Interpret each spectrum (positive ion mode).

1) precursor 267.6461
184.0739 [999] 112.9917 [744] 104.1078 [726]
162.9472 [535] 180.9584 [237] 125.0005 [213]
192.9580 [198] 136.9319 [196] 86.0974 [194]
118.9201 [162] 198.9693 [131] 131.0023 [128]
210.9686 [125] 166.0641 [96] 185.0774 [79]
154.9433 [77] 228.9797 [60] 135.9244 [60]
Unknown. Retention 388 s.

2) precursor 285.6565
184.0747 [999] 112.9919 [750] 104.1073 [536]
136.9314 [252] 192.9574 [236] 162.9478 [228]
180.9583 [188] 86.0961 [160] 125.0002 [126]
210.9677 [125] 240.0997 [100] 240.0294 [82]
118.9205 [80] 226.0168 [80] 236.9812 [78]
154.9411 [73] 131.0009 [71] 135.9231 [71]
Not annotated. Retention 388 s.

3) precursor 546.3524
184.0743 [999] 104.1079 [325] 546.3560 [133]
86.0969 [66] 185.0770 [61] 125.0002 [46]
Likely the lipid LPC 20:3 (C28H52NO7P, [M+H]+). Estimated probability 0.73. Retention 390 s.
Annotated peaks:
  86.0969 = C5H12N+
  104.1079 = C5H14NO+
  125.0002 = C2H6O4P+
  546.3560 = C28H53NO7P+ (precursor)

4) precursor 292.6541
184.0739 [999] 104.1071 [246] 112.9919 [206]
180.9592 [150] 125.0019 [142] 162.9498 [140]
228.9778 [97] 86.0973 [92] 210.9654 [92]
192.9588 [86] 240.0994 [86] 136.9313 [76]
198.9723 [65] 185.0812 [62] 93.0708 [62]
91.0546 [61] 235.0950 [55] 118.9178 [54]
Small ions: 91.0546 C7H7+, 86.0973 C5H12N+. Retention 390 s.

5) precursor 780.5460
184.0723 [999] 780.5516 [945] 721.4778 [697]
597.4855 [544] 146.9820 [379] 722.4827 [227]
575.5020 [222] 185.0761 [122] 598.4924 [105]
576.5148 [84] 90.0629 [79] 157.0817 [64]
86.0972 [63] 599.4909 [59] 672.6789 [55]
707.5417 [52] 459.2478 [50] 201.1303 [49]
Tentative composition C42H80NNaO8P+. Likely class: Glycerophospholipids. Estimated probability 0.62. Retention 393 s.
Annotated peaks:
  86.0972 = C5H12N+
  146.9820 = C2H5NaO4P+
  459.2478 = C21H41NaO7P+
  721.4778 = C39H71NaO8P+ loss of C3H9N
  780.5516 = C42H80NNaO8P+ (precursor)

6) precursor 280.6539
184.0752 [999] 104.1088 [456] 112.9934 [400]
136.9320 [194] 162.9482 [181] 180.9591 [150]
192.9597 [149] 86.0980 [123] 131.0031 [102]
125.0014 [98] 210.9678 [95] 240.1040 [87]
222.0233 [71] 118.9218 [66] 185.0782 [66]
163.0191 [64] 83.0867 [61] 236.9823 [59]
Likely inorganic or metal-containing ion. Estimated probability 0.80. Retention 397 s.

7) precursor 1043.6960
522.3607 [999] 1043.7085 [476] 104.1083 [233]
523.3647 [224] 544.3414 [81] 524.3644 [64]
Ion formula C52H105N2O14P2+; adduct and structure open. Much of the strong signal is not assigned to this ion. Retention 398 s.

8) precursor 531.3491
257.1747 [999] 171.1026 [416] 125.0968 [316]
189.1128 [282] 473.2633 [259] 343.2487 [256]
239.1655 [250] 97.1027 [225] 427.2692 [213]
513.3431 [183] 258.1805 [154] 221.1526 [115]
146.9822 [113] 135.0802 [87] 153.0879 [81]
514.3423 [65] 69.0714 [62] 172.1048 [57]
Tentative composition C28H51O9+. Estimated probability 0.56. Retention 402 s.
Chance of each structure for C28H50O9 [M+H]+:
  CC(C)(CO)COC(=O)CCCCCCCC(=O)OCC(C)(C)COC(=O)CCCCCCCC(=O)O (in silico): 0.10
  other: 0.90
Annotated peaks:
  69.0714 = C5H9+
  97.1027 = C7H13+
  125.0968 = C8H13O+
  135.0802 = C9H11O+
  171.1026 = C9H15O3+
  189.1128 = C9H17O4+
  239.1655 = C14H23O3+
  257.1747 = C14H25O4+
  343.2487 = C19H35O5+
  427.2692 = C23H39O7+
  513.3431 = C28H49O8+ loss of H2O

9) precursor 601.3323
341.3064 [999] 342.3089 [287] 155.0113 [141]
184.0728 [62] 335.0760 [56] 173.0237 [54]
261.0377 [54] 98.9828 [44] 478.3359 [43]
Likely the lipid LPI 18:0 (C27H53O12P, [M+H]+). Estimated probability 0.77. Retention 414 s.
Annotated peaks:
  155.0113 = C3H8O5P+
  261.0377 = C6H14O9P+
  335.0760 = C9H20O11P+
  341.3064 = C21H41O3+

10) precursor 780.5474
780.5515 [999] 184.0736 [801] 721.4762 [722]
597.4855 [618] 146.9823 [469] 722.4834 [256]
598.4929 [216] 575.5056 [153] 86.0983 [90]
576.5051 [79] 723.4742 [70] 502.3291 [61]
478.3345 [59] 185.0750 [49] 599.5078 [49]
Tentative composition C42H80NNaO8P+. Estimated probability 0.62. Retention 422 s.
Annotated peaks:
  146.9823 = C2H5NaO4P+
  478.3345 = C24H49NO6P+
  576.5051 = C36H66NO4+
  598.4929 = C33H70NNaO4P+
  780.5515 = C42H80NNaO8P+ (precursor)

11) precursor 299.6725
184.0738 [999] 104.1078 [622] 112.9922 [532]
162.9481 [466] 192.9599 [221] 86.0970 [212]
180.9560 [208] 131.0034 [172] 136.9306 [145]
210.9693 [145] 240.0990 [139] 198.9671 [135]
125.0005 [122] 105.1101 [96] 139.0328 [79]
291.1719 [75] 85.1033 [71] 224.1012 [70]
Small ions: 86.0970 C5H12N+. Retention 424 s.

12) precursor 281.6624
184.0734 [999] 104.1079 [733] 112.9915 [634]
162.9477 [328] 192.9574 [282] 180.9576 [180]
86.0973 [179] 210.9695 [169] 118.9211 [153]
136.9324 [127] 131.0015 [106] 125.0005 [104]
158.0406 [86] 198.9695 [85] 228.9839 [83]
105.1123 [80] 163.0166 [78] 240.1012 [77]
Unassigned. Retention 425 s.

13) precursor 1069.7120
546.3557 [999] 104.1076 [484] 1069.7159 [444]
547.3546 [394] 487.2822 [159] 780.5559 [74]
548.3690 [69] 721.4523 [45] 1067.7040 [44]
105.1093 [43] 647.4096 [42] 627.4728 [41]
Ion formula C52H108N2NaO14P2+; adduct and structure open. Much of the strong signal is not assigned to this ion. Retention 426 s.

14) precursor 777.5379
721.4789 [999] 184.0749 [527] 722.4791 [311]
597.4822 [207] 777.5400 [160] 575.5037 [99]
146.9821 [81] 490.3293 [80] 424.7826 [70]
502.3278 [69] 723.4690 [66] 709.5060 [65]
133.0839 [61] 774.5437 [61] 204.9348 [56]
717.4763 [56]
Neutral losses: C4H8 to 721.4789, C6H12O6 to 597.4822. Retention 435 s.

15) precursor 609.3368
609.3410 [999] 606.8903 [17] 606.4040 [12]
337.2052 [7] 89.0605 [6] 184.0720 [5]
Ion formula C34H50NaO8+; adduct and structure open. This ion alone may not settle the call. Retention 446 s.

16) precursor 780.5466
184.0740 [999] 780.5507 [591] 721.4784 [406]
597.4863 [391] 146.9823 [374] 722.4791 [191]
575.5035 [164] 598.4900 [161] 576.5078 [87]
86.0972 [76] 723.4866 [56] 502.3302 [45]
Tentative composition C42H80NNaO8P+. Estimated probability 0.62. Retention 454 s.
Annotated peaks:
  86.0972 = C5H12N+
  146.9823 = C2H5NaO4P+
  721.4784 = C39H71NaO8P+ loss of C3H9N

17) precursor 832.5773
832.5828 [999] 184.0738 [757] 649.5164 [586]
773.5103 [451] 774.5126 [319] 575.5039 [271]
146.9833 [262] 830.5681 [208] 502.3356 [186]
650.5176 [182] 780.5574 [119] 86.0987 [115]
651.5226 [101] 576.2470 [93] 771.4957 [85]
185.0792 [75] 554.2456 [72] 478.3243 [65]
Tentative composition C46H84NNaO8P+. Likely class: Glycerophospholipids. Estimated probability 0.77. Retention 464 s.
Annotated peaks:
  146.9833 = C2H5NaO4P+
  773.5103 = C43H75NaO8P+ loss of C3H9N
  774.5126 = C42H74NNaO8P+ loss of C4H10
  832.5828 = C46H84NNaO8P+ (precursor)

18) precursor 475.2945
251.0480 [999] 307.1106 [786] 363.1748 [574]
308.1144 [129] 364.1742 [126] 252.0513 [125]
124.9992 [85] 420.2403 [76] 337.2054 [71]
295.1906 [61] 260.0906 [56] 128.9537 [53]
Likely formula C28H43O4P ([M+H]+, ion C28H44O4P+). Estimated probability 0.89. Retention 464 s.
Chance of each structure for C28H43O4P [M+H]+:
  bis(2,4-ditert-butylphenyl) hydrogen phosphate, CC(C)(C)c1ccc(OP(=O)(O)Oc2ccc(C(C)(C)C)cc2C(C)(C)C)c(C(C)(C)C)c1: 0.30
  bis(2,6-ditert-butylphenyl) hydrogen phosphate, CC(C)(C)c1cccc(C(C)(C)C)c1OP(=O)(O)Oc1c(C(C)(C)C)cccc1C(C)(C)C: 0.07
  CC(C)(C)CC(C)(C)c1ccc(OP(=O)(O)Oc2ccc(C(C)(C)CC(C)(C)C)cc2)cc1: 0.04
  bis(3,5-ditert-butylphenyl) hydrogen phosphate, CC(C)(C)c1cc(OP(=O)(O)Oc2cc(C(C)(C)C)cc(C(C)(C)C)c2)cc(C(C)(C)C)c1: 0.03
  other: 0.56
Annotated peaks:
  251.0480 = C12H12O4P+
  307.1106 = C16H20O4P+
  363.1748 = C20H28O4P+

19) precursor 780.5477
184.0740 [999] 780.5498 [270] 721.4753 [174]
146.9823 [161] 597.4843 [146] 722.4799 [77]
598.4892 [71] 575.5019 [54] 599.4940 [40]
Tentative composition C42H80NNaO8P+. Estimated probability 0.62. Retention 487 s.
Annotated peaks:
  146.9823 = C2H5NaO4P+
  780.5498 = C42H80NNaO8P+ (precursor)

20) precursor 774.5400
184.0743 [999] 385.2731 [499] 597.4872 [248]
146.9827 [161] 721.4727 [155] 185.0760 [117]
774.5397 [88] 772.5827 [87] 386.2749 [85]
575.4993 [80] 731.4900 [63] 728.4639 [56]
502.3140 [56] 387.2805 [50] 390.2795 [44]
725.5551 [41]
Tentative composition C45H77NO7P+. This scan alone may not settle the call. Estimated probability 0.89. Retention 488 s.
Annotated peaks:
  502.3140 = C29H45NO4P+
  774.5397 = C45H77NO7P+ (precursor)

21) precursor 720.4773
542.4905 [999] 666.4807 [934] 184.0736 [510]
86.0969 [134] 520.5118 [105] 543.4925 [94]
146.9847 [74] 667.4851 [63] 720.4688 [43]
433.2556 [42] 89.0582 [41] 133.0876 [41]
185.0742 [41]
Likely the lipid PS 31:1 (C37H70NO10P, [M+H]+). This scan alone may not settle the call. Estimated probability 0.79. Retention 492 s.
Annotated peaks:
  86.0969 = C5H12N+
  146.9847 = C4H4O4P+
  433.2556 = C18H42O9P+
  520.5118 = C34H66NO2+

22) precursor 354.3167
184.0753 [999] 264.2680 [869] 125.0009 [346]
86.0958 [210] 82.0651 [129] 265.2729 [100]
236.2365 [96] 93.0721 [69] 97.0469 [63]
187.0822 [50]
Small ions: 86.0958 C5H12N+, 82.0651 C5H8N+. Retention 493 s.

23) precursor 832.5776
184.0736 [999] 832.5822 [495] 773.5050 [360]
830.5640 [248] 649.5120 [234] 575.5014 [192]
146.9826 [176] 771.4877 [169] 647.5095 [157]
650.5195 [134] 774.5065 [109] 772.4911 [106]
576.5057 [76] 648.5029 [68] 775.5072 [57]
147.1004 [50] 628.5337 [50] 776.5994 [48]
Tentative composition C46H84NNaO8P+. Estimated probability 0.77. Retention 495 s.
Annotated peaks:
  146.9826 = C2H5NaO4P+
  832.5822 = C46H84NNaO8P+ (precursor)

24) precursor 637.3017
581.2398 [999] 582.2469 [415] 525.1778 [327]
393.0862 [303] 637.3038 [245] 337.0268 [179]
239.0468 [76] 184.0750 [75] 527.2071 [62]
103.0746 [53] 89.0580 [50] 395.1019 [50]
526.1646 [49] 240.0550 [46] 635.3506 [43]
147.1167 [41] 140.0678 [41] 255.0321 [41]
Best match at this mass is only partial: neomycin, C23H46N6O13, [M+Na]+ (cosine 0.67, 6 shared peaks). Retention 496 s.

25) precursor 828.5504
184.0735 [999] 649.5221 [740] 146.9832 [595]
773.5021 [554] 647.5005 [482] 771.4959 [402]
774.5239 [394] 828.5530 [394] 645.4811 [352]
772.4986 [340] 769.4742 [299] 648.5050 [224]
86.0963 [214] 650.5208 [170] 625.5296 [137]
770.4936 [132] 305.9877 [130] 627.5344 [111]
Tentative composition C46H80NNaO8P+. Likely class: Glycerophospholipids. Estimated probability 0.54. Retention 505 s.
Annotated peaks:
  86.0963 = C5H12N+
  146.9832 = C2H5NaO4P+
  650.5208 = C42H68NO4+
  770.4936 = C43H72NaO8P+•
  771.4959 = C43H73NaO8P+ loss of C3H7N
  772.4986 = C42H72NNaO8P+ loss of C4H8
  773.5021 = C42H73NNaO8P+•
  828.5530 = C46H80NNaO8P+ (precursor)

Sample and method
Source: Homo sapiens
Instrument: maXis
Run details: material: blood serum; clinical group: inflammatory bowel disease
Study: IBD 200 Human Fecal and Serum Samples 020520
